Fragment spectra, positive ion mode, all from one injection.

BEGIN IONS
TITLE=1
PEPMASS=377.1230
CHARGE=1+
219.260 52
273.113 46 C16H17O4+
287.129 47 C17H19O4+ loss of C2H2O4
303.333 58
315.121 68
333.040 55
333.134 77 C18H21O6+ loss of CO2
351.050 45
361.104 45
361.130 100
END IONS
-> Ion C19H21O8+, likely [M+H]+ of C19H20O8; structure open. Elutes at 365 s.

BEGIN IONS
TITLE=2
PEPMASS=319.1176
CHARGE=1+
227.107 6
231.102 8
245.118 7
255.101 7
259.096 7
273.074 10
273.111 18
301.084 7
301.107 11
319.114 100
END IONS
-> Losses from the precursor: H2O to 301.107, C2H2O3 to 245.118. Elutes at 364 s.

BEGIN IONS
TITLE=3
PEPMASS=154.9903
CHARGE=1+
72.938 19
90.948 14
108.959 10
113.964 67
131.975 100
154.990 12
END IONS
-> Reads as inorganic or metal-containing ion. Elutes at 300 s.

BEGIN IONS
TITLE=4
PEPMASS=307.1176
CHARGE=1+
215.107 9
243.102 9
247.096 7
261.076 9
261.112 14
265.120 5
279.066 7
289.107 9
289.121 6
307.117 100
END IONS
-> Losses from the precursor: CH2O2 to 261.112, C2H6O to 261.076, C2H4O2 to 247.096, CH2O2 + H2O to 243.102. Elutes at 364 s.

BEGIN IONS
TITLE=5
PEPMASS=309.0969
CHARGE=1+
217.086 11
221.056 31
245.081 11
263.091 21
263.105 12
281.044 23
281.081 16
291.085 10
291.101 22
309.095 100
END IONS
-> Losses from the precursor: CH2O2 to 263.091, CH2O2 + H2O to 245.081. Elutes at 314 s.

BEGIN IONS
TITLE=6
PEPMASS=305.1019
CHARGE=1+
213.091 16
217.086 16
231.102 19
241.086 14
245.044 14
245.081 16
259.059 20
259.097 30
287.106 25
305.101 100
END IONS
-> Losses from the precursor: CH2O2 to 259.097, C2H4O2 to 245.081, CH2O2 + H2O to 241.086, C2H2O3 to 231.102. Elutes at 319 s.

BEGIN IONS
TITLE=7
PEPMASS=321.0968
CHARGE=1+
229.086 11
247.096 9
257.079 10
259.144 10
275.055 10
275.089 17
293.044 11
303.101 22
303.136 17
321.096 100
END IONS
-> Losses from the precursor: C2H2O3 to 247.096. Elutes at 304 s.

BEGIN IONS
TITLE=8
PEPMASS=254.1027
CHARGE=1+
190.086 34 C11H12NO2+ loss of CH2O2 + H2O
194.081 6 C10H12NO3+ loss of C2H4O2
208.097 15 C11H14NO3+ loss of CH2O2
208.133 5
218.081 8
219.232 6
236.092 99 C12H14NO4+ loss of H2O
236.129 5
248.992 16
254.103 100 C12H16NO5+ precursor
END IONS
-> Ion C12H16NO5+, likely [M+H]+ of C12H15NO5; structure open. Elutes at 297 s.

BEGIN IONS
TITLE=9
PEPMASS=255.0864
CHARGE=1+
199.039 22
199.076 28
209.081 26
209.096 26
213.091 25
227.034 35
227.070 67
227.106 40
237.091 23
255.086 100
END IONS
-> Losses from the precursor: CH2O2 to 209.081. Elutes at 315 s.

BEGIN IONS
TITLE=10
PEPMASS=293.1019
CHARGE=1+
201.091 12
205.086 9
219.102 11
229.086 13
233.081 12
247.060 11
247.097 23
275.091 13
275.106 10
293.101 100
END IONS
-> Losses from the precursor: CH2O2 to 247.097, C2H6O to 247.060, C2H4O2 to 233.081, CH2O2 + H2O to 229.086. Elutes at 329 s.

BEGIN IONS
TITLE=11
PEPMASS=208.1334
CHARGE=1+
150.092 24 C9H12NO+ loss of C3H6O
162.055 23
162.091 40 C10H12NO+ loss of C2H6O
162.099 21
166.087 18 C9H12NO2+ loss of C3H6
180.066 25
180.102 29 C10H14NO2+ loss of C2H4
190.086 41
190.123 29 C12H16NO+ loss of H2O
208.133 100 C12H18NO2+ precursor
END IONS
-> Composition C12H18NO2+; not identified further. Elutes at 342 s.

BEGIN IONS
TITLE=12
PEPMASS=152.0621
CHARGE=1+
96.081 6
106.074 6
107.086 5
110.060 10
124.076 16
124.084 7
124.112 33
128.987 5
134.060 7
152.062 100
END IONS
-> No annotation. Elutes at 365 s.

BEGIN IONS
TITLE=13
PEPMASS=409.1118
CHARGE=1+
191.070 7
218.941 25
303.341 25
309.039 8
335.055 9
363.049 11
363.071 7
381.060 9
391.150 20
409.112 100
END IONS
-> Losses from the precursor: C2H6O to 363.071. Elutes at 312 s.

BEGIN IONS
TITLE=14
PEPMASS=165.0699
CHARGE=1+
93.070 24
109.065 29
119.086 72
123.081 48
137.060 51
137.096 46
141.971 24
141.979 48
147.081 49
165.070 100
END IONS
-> No annotation. Elutes at 349 s.

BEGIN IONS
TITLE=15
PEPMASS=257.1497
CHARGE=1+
161.107 5 C10H13N2+ loss of C2H8O4
165.102 4 C9H13N2O+ loss of C3H8O3
179.118 4 C10H15N2O+ loss of C2H6O3
193.134 6 C11H17N2O+ loss of CH2O2 + H2O
207.113 11 C11H15N2O2+ loss of CH6O2
225.124 10 C11H17N2O3+ loss of CH4O
229.050 4
229.086 4
239.139 4
257.150 100 C12H21N2O4+ precursor
END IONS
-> Ion formula probably C12H21N2O4+. Elutes at 320 s.

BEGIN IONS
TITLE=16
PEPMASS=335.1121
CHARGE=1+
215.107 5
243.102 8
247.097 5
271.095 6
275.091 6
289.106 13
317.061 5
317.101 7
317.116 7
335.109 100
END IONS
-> Unknown. Elutes at 363 s.

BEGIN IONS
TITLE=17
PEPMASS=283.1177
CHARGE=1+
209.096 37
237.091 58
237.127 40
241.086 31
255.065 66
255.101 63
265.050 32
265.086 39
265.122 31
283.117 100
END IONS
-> Composition C14H19O6+; not identified further. Another ion of the same compound would help confirm this. Elutes at 363 s.

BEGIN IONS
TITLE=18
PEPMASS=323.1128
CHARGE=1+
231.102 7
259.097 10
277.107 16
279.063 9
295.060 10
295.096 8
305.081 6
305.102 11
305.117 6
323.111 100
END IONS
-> Losses from the precursor: CH2O2 + H2O to 259.097. Elutes at 372 s.

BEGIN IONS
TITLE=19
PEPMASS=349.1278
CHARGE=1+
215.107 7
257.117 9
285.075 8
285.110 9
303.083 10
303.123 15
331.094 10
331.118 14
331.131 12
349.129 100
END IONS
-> Composition C18H21O7+; not identified further. Elutes at 349 s.

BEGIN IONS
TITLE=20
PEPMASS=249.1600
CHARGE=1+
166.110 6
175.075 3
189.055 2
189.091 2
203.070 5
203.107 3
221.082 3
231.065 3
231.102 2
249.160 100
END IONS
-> Ion formula probably C14H21N2O2+. This spectrum alone may not be enough to confirm it. Elutes at 313 s.

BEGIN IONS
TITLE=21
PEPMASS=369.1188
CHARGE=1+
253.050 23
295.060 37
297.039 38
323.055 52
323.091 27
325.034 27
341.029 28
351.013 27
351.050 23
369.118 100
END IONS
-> Tentative formulas, best first: C18H17N4O5+ (61% of fragment height). Elutes at 326 s.

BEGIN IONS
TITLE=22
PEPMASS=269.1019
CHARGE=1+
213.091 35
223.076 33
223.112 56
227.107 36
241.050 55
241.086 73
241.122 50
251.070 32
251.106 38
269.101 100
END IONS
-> Ion formula probably C13H17O6+. This spectrum alone may not be enough to confirm it. Elutes at 360 s.

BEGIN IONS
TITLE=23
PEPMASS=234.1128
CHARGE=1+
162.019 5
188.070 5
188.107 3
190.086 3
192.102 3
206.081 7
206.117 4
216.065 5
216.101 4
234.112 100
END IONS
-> Ion formula probably C13H16NO3+. Elutes at 317 s.

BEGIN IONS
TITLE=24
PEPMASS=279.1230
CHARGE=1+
173.097 10 C12H13O+
205.086 12 C12H13O3+ loss of C3H6O2
215.107 12 C14H15O2+ loss of CH2O2 + H2O
219.102 14 C13H15O3+ loss of C2H4O2
233.081 18 C13H13O4+ loss of C2H6O
233.117 21
251.107 11
261.075 10
261.112 17
279.123 100 C15H19O5+ precursor
END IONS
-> Ion C15H19O5+, likely [M+H]+ of C15H18O5; structure open. Elutes at 360 s.

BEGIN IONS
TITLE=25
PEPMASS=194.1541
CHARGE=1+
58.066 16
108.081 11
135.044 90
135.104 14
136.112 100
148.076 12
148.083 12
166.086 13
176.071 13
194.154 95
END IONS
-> Ion C12H20NO+, likely [M+H]+ of C12H19NO; structure open. Elutes at 369 s.

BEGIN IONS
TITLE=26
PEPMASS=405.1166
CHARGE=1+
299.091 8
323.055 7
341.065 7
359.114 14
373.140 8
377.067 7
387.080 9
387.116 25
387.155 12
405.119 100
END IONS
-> Losses from the precursor: CH2O2 to 359.114. Elutes at 333 s.

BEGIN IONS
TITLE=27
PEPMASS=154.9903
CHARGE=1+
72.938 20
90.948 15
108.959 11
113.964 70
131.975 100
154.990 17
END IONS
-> Reads as inorganic or metal-containing ion. Elutes at 339 s.

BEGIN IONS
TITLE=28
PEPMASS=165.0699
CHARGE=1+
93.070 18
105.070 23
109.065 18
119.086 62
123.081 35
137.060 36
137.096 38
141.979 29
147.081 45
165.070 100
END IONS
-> Unassigned. Elutes at 376 s.

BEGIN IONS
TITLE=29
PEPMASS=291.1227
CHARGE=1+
203.071 7 C12H11O3+ loss of C4H8O2
203.107 10 C13H15O2+ loss of C3H4O3
217.086 8 C13H13O3+ loss of C3H6O2
227.107 9 C15H15O2+ loss of CH2O2 + H2O
231.102 13 C14H15O3+ loss of C2H4O2
245.045 7
245.081 15
245.117 23
273.111 15
291.123 100 C16H19O5+ precursor
END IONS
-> Ion C16H19O5+, likely [M+H]+ of C16H18O5; structure open. Elutes at 375 s.

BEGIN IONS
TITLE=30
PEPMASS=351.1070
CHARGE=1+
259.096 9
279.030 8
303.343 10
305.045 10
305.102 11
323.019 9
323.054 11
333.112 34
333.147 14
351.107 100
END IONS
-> Ion formula probably C17H19O8+. Elutes at 319 s.

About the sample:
MS platform: Orbitrap QExactive HF
Preparation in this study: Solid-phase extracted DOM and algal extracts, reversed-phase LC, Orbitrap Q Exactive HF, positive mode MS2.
Run details: run type: standard; material: Suwannee River NOM reference standard
Title: DOM Interlab-LCMS 2021 - lab15
Keywords: DOM, Interlab Study
Repository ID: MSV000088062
